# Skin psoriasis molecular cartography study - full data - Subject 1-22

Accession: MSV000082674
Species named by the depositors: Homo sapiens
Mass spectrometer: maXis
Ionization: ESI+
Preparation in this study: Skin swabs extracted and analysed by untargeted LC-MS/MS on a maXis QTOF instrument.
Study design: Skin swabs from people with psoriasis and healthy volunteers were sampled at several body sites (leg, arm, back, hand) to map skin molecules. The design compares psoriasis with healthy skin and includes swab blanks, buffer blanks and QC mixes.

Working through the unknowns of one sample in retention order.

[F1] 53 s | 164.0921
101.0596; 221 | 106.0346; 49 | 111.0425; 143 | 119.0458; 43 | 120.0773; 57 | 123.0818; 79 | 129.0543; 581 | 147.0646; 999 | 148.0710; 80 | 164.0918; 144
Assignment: Best ion formula, uncertain: C6H14NO4+. Another ion of the same compound would help confirm this.
Fragment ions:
  164.0918: C6H14NO4+ precursor
  147.0646: C6H11O4+ (loss of NH3)
  129.0543: C6H9O3+ (loss of H2O + NH3)
  101.0596: C5H9O2+ (loss of CH5NO2)

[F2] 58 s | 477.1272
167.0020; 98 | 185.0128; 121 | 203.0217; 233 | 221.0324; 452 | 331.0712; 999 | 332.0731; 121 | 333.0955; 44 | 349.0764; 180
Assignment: Likely metal adduct ion.

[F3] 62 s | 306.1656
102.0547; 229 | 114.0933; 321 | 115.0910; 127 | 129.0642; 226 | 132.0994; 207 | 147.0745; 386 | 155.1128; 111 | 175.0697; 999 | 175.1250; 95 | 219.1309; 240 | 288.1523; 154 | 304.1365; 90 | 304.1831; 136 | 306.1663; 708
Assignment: Composition C12H24N3O6+; not identified further. This scan alone may not settle the call.

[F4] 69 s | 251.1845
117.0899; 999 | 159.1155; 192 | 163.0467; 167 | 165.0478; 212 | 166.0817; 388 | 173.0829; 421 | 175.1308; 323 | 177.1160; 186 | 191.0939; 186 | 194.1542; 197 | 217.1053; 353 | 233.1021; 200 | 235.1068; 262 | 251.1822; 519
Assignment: Not annotated.

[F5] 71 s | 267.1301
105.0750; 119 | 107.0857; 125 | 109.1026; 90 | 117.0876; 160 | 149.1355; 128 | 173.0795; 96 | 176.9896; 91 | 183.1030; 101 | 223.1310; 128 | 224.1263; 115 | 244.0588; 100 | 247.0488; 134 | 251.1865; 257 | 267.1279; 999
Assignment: By mass alone: 107.0857 C8H11+.

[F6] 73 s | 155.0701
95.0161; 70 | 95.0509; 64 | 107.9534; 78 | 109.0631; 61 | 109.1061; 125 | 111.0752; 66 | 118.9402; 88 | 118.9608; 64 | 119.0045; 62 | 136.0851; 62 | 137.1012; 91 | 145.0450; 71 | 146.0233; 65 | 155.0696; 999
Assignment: Best ion formula, uncertain: C8H11O3+.

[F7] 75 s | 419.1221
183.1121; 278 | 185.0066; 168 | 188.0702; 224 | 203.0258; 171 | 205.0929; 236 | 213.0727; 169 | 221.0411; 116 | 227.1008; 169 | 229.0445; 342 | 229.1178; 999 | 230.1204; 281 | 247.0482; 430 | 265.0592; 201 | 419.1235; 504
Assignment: Ranked ion formulas (unconfirmed): C21H21F2N2O3S+ 0.82; C16H24N2O9P+ 0.10. The first would be C21H20F2N2O3S as [M+H]+.

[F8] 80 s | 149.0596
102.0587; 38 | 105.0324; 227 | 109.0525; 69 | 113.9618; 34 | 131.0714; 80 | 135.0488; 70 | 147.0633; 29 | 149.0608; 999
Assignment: Likely formula C9H8O2 ([M+H]+, ion C9H9O2+).

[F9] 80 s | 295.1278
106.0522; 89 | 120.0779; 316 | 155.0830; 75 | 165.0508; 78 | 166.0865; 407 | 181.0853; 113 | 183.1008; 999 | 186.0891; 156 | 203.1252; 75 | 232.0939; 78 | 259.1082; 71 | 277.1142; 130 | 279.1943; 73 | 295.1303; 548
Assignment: Likely formula C14H18N2O5 ([M+H]+, ion C14H19N2O5+). This scan alone may not settle the call.
Fragment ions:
  259.1082: C14H15N2O3+ (loss of 2 H2O)
  183.1008: C10H15O3+
  181.0853: C10H13O3+
  166.0865: C9H12NO2+
  165.0508: C4H9N2O5+
Candidates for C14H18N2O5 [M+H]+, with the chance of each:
  Glutamylphenylalanine, NC(CCC(=O)NC(Cc1ccccc1)C(=O)O)C(=O)O: 0.16
  CC(=O)NC(CO)C(=O)NC(Cc1ccccc1)C(=O)O: 0.05
  Gaburedin A, O=C(O)CCCNC(=O)NC(Cc1ccccc1)C(=O)O: 0.05
  not listed: 0.74

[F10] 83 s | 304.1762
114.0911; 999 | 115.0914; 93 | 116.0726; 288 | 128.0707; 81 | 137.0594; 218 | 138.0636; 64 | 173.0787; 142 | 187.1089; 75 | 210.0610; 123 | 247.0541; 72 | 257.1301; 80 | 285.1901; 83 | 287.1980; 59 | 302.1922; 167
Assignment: No annotation.

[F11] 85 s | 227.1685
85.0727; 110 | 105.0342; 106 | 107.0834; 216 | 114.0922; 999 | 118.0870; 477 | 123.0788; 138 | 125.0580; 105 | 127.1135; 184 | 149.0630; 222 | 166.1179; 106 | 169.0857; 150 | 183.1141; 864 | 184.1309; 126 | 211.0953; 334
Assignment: No confident match or formula.

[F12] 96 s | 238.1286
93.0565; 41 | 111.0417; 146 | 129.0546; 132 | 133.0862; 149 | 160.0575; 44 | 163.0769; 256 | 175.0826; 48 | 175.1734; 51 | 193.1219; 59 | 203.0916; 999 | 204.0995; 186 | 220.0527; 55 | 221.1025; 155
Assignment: Best ion formula, uncertain: C9H20NO6+. This scan alone may not settle the call.
Fragment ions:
  221.1025: C9H17O6+ (loss of NH3)
  203.0916: C9H15O5+ (loss of H2O + NH3)
  133.0862: C6H13O3+
  129.0546: C6H9O3+

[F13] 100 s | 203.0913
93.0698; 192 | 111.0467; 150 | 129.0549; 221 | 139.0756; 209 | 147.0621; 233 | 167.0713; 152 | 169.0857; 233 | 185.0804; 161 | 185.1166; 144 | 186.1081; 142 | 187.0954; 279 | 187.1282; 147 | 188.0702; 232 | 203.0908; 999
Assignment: Losses from the precursor: H2O to 185.0804, 2 H2O to 167.0713, CH2O2 + H2O to 139.0756. By mass alone: 93.0698 C7H9+.

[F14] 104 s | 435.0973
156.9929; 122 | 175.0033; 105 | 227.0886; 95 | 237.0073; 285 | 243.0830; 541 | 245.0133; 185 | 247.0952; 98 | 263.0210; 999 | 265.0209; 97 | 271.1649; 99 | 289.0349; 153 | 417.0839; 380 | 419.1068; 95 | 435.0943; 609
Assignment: Best ion formula, uncertain: C16H21F2N4O4S2+.
Fragment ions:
  435.0943: C16H21F2N4O4S2+ precursor
  417.0839: C16H19F2N4O3S2+ (loss of H2O)
Candidates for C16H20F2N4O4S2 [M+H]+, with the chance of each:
  CC(O)C(CO)Nc1cc(NS(C)(=O)=O)nc(SCc2cccc(F)c2F)n1: 0.38
  not listed: 0.62

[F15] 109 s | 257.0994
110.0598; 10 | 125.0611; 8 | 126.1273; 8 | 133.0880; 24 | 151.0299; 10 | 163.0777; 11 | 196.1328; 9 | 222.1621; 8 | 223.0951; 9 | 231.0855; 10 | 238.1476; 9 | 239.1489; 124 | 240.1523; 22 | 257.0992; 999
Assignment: Composition C10H18NaO6+; not identified further. Another ion of the same compound would help confirm this.

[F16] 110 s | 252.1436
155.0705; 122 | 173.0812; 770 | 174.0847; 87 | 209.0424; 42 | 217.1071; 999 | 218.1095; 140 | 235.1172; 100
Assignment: [M+NH4]+ of C10H18O6; a weak lead is 6-[2-(2-hydroxyethoxy)ethoxy]-6-oxohexanoic acid, O=C(O)CCCCC(=O)OCCOCCO or something close to it.
Fragment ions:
  235.1172: C10H19O6+ (loss of NH3)
  217.1071: C10H17O5+ (loss of H2O + NH3)
  173.0812: C8H13O4+ (loss of C2H9NO2)
  155.0705: C8H11O3+ (loss of C2H11NO3)
Candidates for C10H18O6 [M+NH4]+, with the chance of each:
  6-[2-(2-hydroxyethoxy)ethoxy]-6-oxohexanoic acid, O=C(O)CCCCC(=O)OCCOCCO: 0.43
  bis(2-hydroxyethyl) hexanedioate, O=C(CCCCC(=O)OCCO)OCCO: 0.16
  bis(2-hydroxyethyl) 2,3-dimethylbutanedioate, CC(C(=O)OCCO)C(C)C(=O)OCCO: 0.04
  CC(=COCCOCCO)C(=O)OCCO: 0.03
  not listed: 0.34

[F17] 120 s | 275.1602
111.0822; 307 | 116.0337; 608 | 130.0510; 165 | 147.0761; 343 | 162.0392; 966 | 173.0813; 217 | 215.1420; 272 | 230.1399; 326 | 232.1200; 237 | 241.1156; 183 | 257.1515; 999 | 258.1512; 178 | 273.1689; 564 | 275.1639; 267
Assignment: Losses from the precursor: CH3NO to 230.1399. By mass alone: 116.0337 C4H6NO3+.

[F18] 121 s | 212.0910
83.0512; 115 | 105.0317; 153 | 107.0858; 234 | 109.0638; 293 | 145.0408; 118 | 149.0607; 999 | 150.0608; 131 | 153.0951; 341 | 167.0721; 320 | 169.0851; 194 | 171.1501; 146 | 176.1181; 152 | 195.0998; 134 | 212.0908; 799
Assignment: Best ion formula, uncertain: C10H14NO4+.

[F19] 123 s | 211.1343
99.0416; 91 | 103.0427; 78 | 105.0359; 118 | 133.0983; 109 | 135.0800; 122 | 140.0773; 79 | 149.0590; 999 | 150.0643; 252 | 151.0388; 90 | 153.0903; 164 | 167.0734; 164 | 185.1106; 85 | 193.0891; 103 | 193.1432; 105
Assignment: Best ion formula, uncertain: C12H19O3+. This scan alone may not settle the call.
Fragment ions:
  153.0903: C9H13O2+ (loss of C3H6O)
  149.0590: C9H9O2+ (loss of C3H10O)
  135.0800: C9H11O+ (loss of C3H8O2)

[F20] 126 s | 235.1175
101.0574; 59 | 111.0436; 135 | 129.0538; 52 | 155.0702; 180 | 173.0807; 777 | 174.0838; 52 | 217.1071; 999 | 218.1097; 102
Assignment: Composition C10H19O6+; not identified further. Likely class: Hydroxy acids and derivatives.
Fragment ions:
  217.1071: C10H17O5+ (loss of H2O)
  173.0807: C8H13O4+ (loss of C2H6O2)
  155.0702: C8H11O3+ (loss of C2H8O3)
  129.0538: C6H9O3+
  111.0436: C6H7O2+

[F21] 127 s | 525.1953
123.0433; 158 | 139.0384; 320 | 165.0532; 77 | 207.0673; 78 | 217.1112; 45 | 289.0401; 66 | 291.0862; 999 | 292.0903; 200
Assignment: Best ion formula, uncertain: C25H33O12+.
Fragment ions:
  291.0862: C15H15O6+
  289.0401: C7H13O12+
  165.0532: C9H9O3+
  139.0384: C7H7O3+
  123.0433: C7H7O2+

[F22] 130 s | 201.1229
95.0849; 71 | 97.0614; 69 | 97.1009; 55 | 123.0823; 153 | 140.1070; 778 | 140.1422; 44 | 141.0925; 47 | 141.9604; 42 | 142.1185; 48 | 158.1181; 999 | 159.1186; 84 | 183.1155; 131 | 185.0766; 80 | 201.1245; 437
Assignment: Likely formula C9H16N2O3 ([M+H]+, ion C9H17N2O3+). This scan alone may not settle the call.
Fragment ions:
  201.1245: C9H17N2O3+ precursor
  158.1181: C8H16NO2+ (loss of HNCO)
  140.1070: C8H14NO+ (loss of CH3NO2)
  97.1009: C7H13+
  95.0849: C7H11+

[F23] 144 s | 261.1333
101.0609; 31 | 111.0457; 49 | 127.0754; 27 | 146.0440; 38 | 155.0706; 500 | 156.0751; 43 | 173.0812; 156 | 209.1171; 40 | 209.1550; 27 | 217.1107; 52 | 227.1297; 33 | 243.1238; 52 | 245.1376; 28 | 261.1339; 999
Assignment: Best ion formula, uncertain: C12H21O6+. This scan alone may not settle the call.
Fragment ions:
  261.1339: C12H21O6+ precursor
  243.1238: C12H19O5+ (loss of H2O)
  173.0812: C8H13O4+ (loss of C4H8O2)
  155.0706: C8H11O3+
  127.0754: C7H11O2+

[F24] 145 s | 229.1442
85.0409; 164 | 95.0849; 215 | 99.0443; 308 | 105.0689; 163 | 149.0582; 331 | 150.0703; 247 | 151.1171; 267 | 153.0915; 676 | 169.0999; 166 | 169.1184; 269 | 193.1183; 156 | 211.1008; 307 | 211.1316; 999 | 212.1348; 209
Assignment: Best ion formula, uncertain: C12H21O4+.
Fragment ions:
  211.1316: C12H19O3+ (loss of H2O)
  153.0915: C9H13O2+ (loss of C3H8O2)
  105.0689: C8H9+
  99.0443: C5H7O2+
  95.0849: C7H11+

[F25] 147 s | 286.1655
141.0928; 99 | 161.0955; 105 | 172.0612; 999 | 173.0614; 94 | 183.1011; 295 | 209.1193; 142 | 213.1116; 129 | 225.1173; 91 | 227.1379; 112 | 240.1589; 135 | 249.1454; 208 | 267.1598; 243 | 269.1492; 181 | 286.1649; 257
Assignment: Losses from the precursor: CH2O2 to 240.1589.

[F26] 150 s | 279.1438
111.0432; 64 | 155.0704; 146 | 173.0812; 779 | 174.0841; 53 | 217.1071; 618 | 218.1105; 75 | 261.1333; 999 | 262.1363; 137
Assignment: [M+H]+ of C12H22O7; a weak lead is O=C(CCCCC(=O)OCCOCCO)OCCO or something close to it. Likely class: Fatty Acyls.
Fragment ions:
  261.1333: C12H21O6+ (loss of H2O)
  217.1071: C10H17O5+ (loss of C2H6O2)
  173.0812: C8H13O4+
  111.0432: C6H7O2+
Candidates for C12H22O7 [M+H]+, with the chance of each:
  O=C(CCCCC(=O)OCCOCCO)OCCO: 0.27
  6-[2-[2-(2-hydroxyethoxy)ethoxy]ethoxy]-6-oxohexanoic acid, O=C(O)CCCCC(=O)OCCOCCOCCO: 0.03
  not listed: 0.70

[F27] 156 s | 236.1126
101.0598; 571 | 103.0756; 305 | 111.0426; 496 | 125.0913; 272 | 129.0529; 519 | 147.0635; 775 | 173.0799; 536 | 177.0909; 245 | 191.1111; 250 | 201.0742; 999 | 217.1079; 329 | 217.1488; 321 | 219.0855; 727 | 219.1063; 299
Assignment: Best ion formula, uncertain: C9H18NO6+. Some main peaks are unassigned, so the spectrum may be mixed.

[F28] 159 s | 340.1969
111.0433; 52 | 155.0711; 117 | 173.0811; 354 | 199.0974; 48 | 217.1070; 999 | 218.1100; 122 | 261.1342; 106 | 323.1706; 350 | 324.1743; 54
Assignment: Likely formula C14H26O8 ([M+NH4]+, ion C14H30NO8+). Some main peaks are unassigned, so the spectrum may be mixed.

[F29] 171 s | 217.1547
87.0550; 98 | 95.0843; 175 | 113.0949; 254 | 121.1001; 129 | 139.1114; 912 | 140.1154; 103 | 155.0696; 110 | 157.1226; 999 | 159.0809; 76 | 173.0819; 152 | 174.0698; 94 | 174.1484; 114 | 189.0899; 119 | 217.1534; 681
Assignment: Likely formula C10H20N2O3 ([M+H]+, ion C10H21N2O3+).
Fragment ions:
  217.1534: C10H21N2O3+ precursor
  174.1484: C9H20NO2+ (loss of HNCO)
  157.1226: C9H17O2+ (loss of CH4N2O)
  139.1114: C9H15O+ (loss of CH6N2O2)
  121.1001: C9H13+ (loss of CH8N2O3)
  113.0949: C7H13O+
  95.0843: C7H11+
  87.0550: C3H7N2O+
